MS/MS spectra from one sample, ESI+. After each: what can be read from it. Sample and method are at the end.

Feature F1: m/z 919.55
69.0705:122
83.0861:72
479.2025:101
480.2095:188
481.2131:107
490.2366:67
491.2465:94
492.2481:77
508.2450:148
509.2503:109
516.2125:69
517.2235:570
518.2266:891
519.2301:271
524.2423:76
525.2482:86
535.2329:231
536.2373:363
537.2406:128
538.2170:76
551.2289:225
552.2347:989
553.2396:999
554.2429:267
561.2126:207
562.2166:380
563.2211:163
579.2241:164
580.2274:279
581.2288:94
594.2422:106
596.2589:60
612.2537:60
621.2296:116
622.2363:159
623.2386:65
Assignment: Best ion formula, uncertain: C55H73N4O8+. The selected precursor is its M+2 isotope peak. RT 653 s.

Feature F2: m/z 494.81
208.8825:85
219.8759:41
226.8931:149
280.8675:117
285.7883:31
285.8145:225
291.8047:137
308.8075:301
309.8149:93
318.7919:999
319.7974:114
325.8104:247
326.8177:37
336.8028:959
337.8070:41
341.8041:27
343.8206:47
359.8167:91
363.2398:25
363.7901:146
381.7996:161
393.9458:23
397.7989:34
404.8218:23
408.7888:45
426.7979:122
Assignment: Reads as inorganic or metal-containing ion. RT 654 s.

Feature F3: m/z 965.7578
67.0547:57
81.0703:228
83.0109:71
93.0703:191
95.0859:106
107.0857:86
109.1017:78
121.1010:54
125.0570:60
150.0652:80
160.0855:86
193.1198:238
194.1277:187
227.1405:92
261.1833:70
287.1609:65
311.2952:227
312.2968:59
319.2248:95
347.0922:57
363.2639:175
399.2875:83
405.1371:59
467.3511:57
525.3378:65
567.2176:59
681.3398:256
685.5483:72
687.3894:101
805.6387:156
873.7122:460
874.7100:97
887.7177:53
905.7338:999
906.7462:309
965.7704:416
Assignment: Fragments with one fitting formula: 109.1017 C8H13+, 107.0857 C8H11+, 95.0859 C7H11+, 93.0703 C7H9+, 81.0703 C6H9+, 67.0547 C5H7+. No confident formula. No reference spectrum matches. RT 654 s.

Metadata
Organism or sample type: Euphorbiaceae
Acquired on: Q-Exactive Plus
Preparation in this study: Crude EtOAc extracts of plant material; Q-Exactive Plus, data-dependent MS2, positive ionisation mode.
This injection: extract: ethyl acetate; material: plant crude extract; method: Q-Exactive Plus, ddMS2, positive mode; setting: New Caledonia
Dataset: New Caledonian Euphorbiaceae part1
